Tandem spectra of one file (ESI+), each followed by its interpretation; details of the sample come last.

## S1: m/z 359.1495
intermediate [5-25%] at m/z 57.0342 [C3H5O+],81.0705 [C6H9+],95.0861 [C7H11+],97.0654 [C6H9O+],107.0496 [C7H7O+],109.0651 [C7H9O+],151.0756 [C9H11O2+],187.0973 [C9H15O4+],197.0958,248.0841,309.1125,342.1403.
dominant [above 25% of base peak] at m/z 137.0599 [C8H9O2+],151.0394 [C8H7O3+],169.0863 [C9H13O3+],255.1022 [C16H15O3+],341.1385,359.1487 [C20H23O6+ (precursor)].
What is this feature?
Likely formula C20H22O6 ([M+H]+, ion C20H23O6+). It comes off at 748 s.
Chance of each structure for C20H22O6 [M+H]+: pinoresinol, COc1cc(C2OCC3C(c4ccc(O)c(OC)c4)OCC23)ccc1O 0.09; Dehydrodiconiferyl alcohol, COc1cc(C2Oc3c(OC)cc(C=CCO)cc3C2CO)ccc1O 0.09; something else 0.82

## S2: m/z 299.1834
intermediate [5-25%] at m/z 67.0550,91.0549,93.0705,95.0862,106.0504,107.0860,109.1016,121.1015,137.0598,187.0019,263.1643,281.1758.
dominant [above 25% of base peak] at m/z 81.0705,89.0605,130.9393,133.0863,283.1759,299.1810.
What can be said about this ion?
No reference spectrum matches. No formula scored well. Mass differences fit 2 H2O to 263.1643. Fragments with one fitting formula: 133.0863 C6H13O3+, 121.1015 C9H13+, 109.1016 C8H13+, 107.0860 C8H11+, 106.0504 C3H8NO3+, 95.0862 C7H11+, 93.0705 C7H9+, 91.0549 C7H7+, 89.0605 C4H9O2+, 81.0705 C6H9+, 67.0550 C5H7+. Possible markers: 133.0863 (polyethylene glycol unit), 89.0605 (polyethylene glycol unit). It comes off at 748 s.

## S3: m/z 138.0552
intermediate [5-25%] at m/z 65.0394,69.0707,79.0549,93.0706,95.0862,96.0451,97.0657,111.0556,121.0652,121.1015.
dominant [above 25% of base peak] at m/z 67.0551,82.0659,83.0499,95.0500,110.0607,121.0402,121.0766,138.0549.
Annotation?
Best ion formula, uncertain: C7H8NO2+. It comes off at 748 s.

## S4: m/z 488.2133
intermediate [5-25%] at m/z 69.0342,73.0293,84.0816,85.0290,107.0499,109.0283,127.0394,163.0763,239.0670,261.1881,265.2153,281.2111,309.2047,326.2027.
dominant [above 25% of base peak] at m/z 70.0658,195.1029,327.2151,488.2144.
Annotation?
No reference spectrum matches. No formula scored well. Fragments with one fitting formula: 127.0394 C6H7O3+, 107.0499 C7H7O+, 85.0290 C4H5O2+, 84.0816 C5H10N+, 73.0293 C3H5O2+, 70.0658 C4H8N+, 69.0342 C4H5O+. Possible markers: 70.0658 (proline immonium). It comes off at 749 s.

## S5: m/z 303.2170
intermediate [5-25%] at m/z 67.0550 [C5H7+],79.0549 [C6H7+],97.0656 [C6H9O+],107.0862 [C8H11+],121.1018 [C9H13+],286.2024.
dominant [above 25% of base peak] at m/z 69.0707 [C5H9+],74.0609,81.0707 [C6H9+],83.0863 [C6H11+],93.0706 [C7H9+],95.0863 [C7H11+],99.0812 [C6H11O+],102.0556,107.0498 [C7H7O+],120.0661,249.1855 [C16H25O2+],267.1956.
What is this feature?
Likely formula C16H30O5 ([M+H]+, ion C16H31O5+). It comes off at 749 s.

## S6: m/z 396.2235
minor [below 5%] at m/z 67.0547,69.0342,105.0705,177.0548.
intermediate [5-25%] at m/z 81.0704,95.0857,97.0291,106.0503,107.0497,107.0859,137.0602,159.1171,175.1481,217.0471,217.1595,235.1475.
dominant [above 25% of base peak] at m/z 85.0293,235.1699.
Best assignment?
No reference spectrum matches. No formula scored well. Fragments with one fitting formula: 107.0859 C8H11+, 107.0497 C7H7O+, 106.0503 C3H8NO3+, 97.0291 C5H5O2+, 95.0857 C7H11+, 85.0293 C4H5O2+, 81.0704 C6H9+. It comes off at 750 s.

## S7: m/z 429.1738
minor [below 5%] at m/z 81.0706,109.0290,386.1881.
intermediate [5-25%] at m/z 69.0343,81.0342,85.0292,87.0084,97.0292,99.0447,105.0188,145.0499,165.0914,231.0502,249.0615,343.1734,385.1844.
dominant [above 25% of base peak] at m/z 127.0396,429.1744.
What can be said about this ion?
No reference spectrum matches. No formula scored well. Mass differences fit CO2 to 385.1844, C3H2O3 to 343.1734. Fragments with one fitting formula: 127.0396 C6H7O3+, 109.0290 C6H5O2+, 105.0188 C3H5O4+, 99.0447 C5H7O2+, 97.0292 C5H5O2+, 87.0084 C3H3O3+, 85.0292 C4H5O2+, 81.0706 C6H9+, 81.0342 C5H5O+, 69.0343 C4H5O+. It comes off at 750 s.

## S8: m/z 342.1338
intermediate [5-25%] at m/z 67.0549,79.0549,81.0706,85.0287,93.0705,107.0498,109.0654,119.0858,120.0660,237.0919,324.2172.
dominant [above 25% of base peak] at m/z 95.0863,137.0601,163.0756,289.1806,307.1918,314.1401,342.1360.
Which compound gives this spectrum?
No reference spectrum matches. No formula scored well. Mass differences fit CO to 314.1401. Fragments with one fitting formula: 120.0660 C4H10NO3+, 119.0858 C9H11+, 109.0654 C7H9O+, 107.0498 C7H7O+, 95.0863 C7H11+, 93.0705 C7H9+, 85.0287 C4H5O2+, 81.0706 C6H9+, 79.0549 C6H7+, 67.0549 C5H7+. It comes off at 750 s.

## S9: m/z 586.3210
intermediate [5-25%] at m/z 85.0291 [C4H5O2+],181.0498 [C9H9O4+],309.0718,324.0962 [C12H14N5O6+].
dominant [above 25% of base peak] at m/z 72.0816 [C4H10N+],86.0970 [C5H12N+],107.0497 [C7H7O+],121.0653 [C8H9O+],137.0601 [C8H9O2+],153.0550 [C8H9O3+],215.1398 [C10H19N2O3+],245.1181 [C15H17O3+],247.0578,299.0918 [C15H13N3O4+•],325.1072,331.1179,393.1523 [C13H23N5O9+•],480.1974.
Best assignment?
Best ion formula, uncertain: C25H44N7O9+. The call may need more than this one scan. It comes off at 751 s.

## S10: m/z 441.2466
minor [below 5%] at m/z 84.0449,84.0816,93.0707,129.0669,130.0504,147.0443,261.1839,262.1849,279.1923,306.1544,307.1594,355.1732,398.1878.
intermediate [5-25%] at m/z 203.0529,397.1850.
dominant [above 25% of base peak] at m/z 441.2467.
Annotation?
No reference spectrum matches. No formula scored well. Mass differences fit C6H12O6 to 261.1839. Fragments with one fitting formula: 130.0504 C5H8NO3+, 129.0669 C5H9N2O2+, 93.0707 C7H9+, 84.0816 C5H10N+, 84.0449 C4H6NO+. Possible markers: 84.0816 (lysine or pipecolate immonium), 84.0449 (glutamate or glutamine fragment). It comes off at 751 s.

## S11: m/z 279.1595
intermediate [5-25%] at m/z 57.0710 [C4H9+],150.0271,168.0427,262.1413,279.1580 [C16H23O4+ (precursor)].
dominant [above 25% of base peak] at m/z 149.0239 [C8H5O3+].
What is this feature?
Likely formula C16H22O4 ([M+H]+, ion C16H23O4+). It comes off at 751 s.
Chance of each structure for C16H22O4 [M+H]+: Dibutyl phthalate, CCCCOC(=O)c1ccccc1C(=O)OCCCC 0.30; Diisobutyl phthalate, CC(C)COC(=O)c1ccccc1C(=O)OCC(C)C 0.08; something else 0.62

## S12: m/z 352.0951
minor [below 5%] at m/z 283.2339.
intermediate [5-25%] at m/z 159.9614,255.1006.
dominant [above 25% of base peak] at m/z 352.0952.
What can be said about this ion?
Best ion formula, uncertain: C18H19KNO4+. This ion alone may not settle the call. It comes off at 752 s.

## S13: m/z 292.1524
minor [below 5%] at m/z 69.0707 [C5H9+],79.0550 [C6H7+],91.0549 [C7H7+],95.0499 [C6H7O+],95.0863 [C7H11+],105.0706 [C8H9+],107.0862 [C8H11+],119.0859 [C9H11+],121.0653 [C8H9O+],121.1017 [C9H13+],131.0860 [C10H11+],133.1015 [C10H13+],145.1016 [C11H13+].
intermediate [5-25%] at m/z 67.0551 [C5H7+],81.0707 [C6H9+],93.0706 [C7H9+],275.2016.
dominant [above 25% of base peak] at m/z 292.1528 [C14H23NNaO4+ (precursor)].
Identity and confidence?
Likely formula C14H23NO4 ([M+Na]+, ion C14H23NNaO4+). This ion alone may not settle the call. It comes off at 752 s.

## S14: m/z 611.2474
minor [below 5%] at m/z 111.0423 [C4H8NaO2+],160.0455.
intermediate [5-25%] at m/z 190.0600,399.1426 [C20H24NaO7+],414.1661 [C21H27NaO7+•],415.1703.
dominant [above 25% of base peak] at m/z 159.0421 [C8H8NaO2+],189.0528 [C9H10NaO3+],611.2483 [C31H40NaO11+ (precursor)].
Annotation?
Tentatively COc1cc(CC(CO)C(CO)Cc2cc(OC)c(O)c(OC)c2)ccc1OC(CO)C(O)c1ccc(O)c(CO)c1 or a related isomer (C31H40O11, [M+Na]+). It comes off at 752 s.

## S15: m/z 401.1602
minor [below 5%] at m/z 70.0661,91.0546 [C7H7+],129.0708 [C10H9+],133.0654 [C9H9O+],141.0706 [C11H9+],161.0600 [C10H9O2+],177.0552 [C10H9O3+].
intermediate [5-25%] at m/z 119.0862 [C9H11+],131.0862 [C10H11+],144.0573 [C10H8O+•],159.0810 [C11H11O+],167.0710 [C9H11O3+],181.0859 [C10H13O3+],187.0759 [C12H11O2+],219.1024 [C13H15O3+],221.0816 [C12H13O4+].
dominant [above 25% of base peak] at m/z 181.0502 [C9H9O4+],401.1606 [C22H25O7+ (precursor)].
Best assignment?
Likely formula C22H24O7 ([M+H]+, ion C22H25O7+). It comes off at 752 s.

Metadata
Organism or sample type: Cyrtopodium glutiniferum
MS platform: Q Exactive Plus
Preparation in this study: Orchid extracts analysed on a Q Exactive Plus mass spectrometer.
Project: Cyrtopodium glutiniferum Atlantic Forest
